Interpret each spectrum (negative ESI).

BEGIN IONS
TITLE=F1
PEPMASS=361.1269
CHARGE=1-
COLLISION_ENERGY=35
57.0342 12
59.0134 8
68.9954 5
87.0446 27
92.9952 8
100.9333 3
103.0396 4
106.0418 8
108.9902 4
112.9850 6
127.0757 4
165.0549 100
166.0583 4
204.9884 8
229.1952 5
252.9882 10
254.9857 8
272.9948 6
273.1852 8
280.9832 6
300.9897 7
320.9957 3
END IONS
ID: No confident match or formula. The spectrum may be mixed. tR 9.4 min.

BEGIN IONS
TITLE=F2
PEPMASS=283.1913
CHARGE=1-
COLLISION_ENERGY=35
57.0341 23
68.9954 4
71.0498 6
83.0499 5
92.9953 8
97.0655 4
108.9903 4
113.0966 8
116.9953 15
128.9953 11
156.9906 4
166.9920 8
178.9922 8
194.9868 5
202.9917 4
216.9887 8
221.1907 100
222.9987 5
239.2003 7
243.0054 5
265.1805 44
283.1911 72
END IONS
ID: Probably FA 16:2;O2, C16H28O4, as [M-H]-. tR 9.3 min.

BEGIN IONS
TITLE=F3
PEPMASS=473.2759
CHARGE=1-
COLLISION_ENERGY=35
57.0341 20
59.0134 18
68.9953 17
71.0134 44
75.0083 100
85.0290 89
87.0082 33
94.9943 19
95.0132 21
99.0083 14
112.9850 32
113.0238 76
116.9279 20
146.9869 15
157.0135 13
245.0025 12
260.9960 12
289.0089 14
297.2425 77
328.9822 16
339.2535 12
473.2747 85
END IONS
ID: Ion C24H41O9-, likely [M-H]- of C24H42O9; structure open. The spectrum may be mixed. tR 9.2 min.

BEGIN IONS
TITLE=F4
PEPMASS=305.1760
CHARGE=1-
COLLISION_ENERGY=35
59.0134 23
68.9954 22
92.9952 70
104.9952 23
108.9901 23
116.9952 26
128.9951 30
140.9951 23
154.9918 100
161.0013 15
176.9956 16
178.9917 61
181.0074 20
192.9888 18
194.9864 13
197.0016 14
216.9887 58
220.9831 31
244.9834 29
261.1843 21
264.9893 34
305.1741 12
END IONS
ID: Tentative composition C18H25O4-. Some main peaks are unassigned, so the spectrum may be mixed. The spectrum may be mixed. tR 9.1 min.

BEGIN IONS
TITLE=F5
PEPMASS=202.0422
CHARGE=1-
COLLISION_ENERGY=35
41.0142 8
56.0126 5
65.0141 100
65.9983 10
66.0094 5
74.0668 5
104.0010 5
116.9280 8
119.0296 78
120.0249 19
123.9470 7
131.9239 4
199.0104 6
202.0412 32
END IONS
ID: Ion C10H5FN3O-, likely [M-H]- of C10H6FN3O; structure open. tR 9.4 min.

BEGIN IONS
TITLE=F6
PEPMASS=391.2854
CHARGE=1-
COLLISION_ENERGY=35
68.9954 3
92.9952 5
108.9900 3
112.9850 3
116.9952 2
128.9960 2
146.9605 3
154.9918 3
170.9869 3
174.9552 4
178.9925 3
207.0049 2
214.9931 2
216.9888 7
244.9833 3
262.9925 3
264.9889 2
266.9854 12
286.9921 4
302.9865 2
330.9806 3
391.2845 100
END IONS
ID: Tentative composition C24H39O4-. tR 9.4 min.

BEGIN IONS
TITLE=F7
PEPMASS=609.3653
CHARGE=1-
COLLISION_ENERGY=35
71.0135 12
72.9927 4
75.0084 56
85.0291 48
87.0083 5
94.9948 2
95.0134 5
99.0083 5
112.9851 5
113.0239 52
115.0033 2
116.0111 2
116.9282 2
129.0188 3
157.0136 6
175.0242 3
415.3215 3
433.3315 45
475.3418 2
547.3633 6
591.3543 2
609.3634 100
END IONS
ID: Ion C33H53O10-, likely [M-H]- of C33H54O10; structure open. Class: Steroids and steroid derivatives. tR 9.4 min.
Possible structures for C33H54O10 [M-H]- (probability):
- 0.19 CCC1C(O)C2C3CCC(C(C)CCC(=O)O)C3(C)CCC2C2(C)CCC(OC3OC(C(=O)O)C(O)C(O)C3O)CC12C
- 0.05 CC(CCCC(C)C1CCC2C3C(O)CC4CC(OC5OC(C(=O)O)C(O)C(O)C5O)CCC4(C)C3CCC12C)C(=O)O (in silico)
- 0.76 not listed

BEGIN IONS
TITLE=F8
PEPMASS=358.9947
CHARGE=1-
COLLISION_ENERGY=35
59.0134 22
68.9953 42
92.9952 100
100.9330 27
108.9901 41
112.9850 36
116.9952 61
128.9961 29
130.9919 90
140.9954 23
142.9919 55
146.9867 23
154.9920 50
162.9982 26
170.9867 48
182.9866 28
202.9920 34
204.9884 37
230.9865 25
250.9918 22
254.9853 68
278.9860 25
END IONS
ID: Likely metal adduct ion. tR 9.2 min.

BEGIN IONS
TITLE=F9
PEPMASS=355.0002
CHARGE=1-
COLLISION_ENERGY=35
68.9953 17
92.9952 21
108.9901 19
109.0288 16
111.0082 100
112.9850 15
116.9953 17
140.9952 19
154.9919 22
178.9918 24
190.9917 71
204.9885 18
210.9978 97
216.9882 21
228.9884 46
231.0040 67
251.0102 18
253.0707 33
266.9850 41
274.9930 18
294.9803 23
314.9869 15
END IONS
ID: Unassigned. The spectrum may be mixed. tR 9.2 min.

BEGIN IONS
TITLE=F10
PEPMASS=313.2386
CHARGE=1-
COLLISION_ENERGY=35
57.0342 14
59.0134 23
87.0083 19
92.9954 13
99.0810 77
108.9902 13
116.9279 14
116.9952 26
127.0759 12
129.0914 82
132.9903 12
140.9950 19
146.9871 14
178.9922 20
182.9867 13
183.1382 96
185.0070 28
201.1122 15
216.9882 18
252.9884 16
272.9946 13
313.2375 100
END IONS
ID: Ion C18H33O4-, likely [M-H]- of C18H34O4; structure open. Class: Fatty Acyls. The spectrum may be mixed. tR 9.2 min.

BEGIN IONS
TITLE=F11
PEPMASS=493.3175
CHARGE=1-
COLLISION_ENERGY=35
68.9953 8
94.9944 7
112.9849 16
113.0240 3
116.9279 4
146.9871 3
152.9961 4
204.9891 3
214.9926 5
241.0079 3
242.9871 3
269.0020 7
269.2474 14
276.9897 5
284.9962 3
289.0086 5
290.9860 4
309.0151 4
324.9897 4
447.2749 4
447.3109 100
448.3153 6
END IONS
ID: Composition C28H45O7-; not identified further. tR 9.2 min.

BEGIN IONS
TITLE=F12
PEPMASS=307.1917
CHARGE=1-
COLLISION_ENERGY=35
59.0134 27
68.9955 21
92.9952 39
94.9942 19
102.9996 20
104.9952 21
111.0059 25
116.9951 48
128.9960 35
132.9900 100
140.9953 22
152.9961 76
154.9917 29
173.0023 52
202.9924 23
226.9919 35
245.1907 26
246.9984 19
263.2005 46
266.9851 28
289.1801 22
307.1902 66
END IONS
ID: Ion C18H27O4-, likely [M-H]- of C18H28O4; structure open. Some main peaks are unassigned, so the spectrum may be mixed. The spectrum may be mixed. tR 9.3 min.

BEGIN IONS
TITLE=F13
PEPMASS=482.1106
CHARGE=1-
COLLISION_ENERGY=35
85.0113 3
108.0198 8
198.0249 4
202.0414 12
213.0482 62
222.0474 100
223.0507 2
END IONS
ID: Tentative composition C23H18F2N5O3S-. Class: Benzene and substituted derivatives. tR 9.4 min.

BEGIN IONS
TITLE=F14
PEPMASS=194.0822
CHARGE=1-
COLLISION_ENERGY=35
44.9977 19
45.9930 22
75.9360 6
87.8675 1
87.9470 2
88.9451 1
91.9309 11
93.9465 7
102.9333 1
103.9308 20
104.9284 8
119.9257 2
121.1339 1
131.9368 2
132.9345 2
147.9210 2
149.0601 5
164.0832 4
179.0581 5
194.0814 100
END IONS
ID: Main product ions: 149.0601 C9H9O2-, 44.9977 CHO2-. Ion C10H12NO3-, likely [M-H]- of C10H13NO3; structure open. tR 9.3 min.

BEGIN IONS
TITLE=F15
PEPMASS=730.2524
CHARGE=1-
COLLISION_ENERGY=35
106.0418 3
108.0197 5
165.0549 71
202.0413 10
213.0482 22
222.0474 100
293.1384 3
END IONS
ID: Not annotated. tR 9.4 min.

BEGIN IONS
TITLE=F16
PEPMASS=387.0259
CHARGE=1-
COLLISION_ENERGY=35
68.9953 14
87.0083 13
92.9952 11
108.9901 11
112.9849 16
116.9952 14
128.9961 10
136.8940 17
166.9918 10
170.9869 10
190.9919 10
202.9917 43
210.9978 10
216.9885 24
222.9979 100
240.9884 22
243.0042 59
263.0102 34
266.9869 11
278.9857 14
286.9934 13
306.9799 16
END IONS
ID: Unknown. The spectrum may be mixed. tR 9.2 min.

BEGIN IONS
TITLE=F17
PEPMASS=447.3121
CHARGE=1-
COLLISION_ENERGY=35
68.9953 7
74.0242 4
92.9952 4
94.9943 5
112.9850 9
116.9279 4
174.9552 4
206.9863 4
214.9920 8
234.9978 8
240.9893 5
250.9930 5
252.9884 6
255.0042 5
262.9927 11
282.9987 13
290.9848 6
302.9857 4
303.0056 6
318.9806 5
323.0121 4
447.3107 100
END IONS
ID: Tentative composition C27H43O5-. Another ion of the same compound would help confirm this. The spectrum may be mixed. tR 9.2 min.

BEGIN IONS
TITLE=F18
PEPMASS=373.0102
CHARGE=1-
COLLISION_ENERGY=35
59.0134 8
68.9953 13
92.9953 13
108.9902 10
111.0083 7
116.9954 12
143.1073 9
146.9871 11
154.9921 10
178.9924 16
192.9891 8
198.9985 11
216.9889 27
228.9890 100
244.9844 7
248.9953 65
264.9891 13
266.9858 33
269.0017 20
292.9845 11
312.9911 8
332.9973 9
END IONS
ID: Candidate ion formulas, none certain: C16H9ClF3O5- (score 0.19, explains 77%). The spectrum may be mixed. tR 9.3 min.

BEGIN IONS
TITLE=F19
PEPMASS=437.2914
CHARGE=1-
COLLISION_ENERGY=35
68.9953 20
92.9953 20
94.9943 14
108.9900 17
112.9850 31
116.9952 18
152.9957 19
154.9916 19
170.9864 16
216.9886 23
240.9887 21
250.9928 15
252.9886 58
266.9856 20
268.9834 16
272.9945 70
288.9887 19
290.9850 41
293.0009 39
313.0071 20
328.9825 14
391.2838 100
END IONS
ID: Tentative composition C25H41O6-. Some main peaks are unassigned, so the spectrum may be mixed. The spectrum may be mixed. tR 9.4 min.

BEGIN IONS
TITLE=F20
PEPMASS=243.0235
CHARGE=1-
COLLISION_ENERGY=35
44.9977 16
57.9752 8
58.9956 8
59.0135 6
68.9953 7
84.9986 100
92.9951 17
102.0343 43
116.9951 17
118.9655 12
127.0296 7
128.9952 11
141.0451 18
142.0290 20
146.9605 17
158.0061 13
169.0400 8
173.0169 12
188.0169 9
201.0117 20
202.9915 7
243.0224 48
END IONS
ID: Ion C12H7N2O2S-, likely [M-H]- of C12H8N2O2S; structure open. tR 9.2 min.

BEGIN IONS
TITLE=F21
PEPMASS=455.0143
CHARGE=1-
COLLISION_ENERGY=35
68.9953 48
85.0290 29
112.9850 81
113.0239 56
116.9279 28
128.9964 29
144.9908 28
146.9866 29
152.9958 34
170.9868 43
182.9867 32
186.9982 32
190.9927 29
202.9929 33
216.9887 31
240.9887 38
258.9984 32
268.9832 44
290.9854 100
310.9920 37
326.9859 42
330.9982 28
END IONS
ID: Unassigned. tR 9.4 min.

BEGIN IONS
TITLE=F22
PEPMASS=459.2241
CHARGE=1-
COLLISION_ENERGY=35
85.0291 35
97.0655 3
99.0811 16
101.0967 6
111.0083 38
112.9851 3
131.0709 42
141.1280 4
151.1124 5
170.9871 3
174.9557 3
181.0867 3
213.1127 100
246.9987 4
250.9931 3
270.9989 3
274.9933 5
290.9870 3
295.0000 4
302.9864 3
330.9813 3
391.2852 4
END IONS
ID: Main product ions: 213.1127 C11H17O4-, 131.0709 C6H11O3-. Tentative composition C22H35O10-. The spectrum may be mixed. tR 9.4 min.

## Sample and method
Organism: Homo sapiens
Instrument: Thermo Orbitrap Fusion Lumos Tribrid
Study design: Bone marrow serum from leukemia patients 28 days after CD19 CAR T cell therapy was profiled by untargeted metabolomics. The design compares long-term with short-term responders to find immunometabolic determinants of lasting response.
Treatment: CD19 CAR T cell therapy
Time: day 28 after CAR T infusion
Clinical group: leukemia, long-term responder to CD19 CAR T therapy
Material: bone marrow serum
Method: reversed-phase negative
Data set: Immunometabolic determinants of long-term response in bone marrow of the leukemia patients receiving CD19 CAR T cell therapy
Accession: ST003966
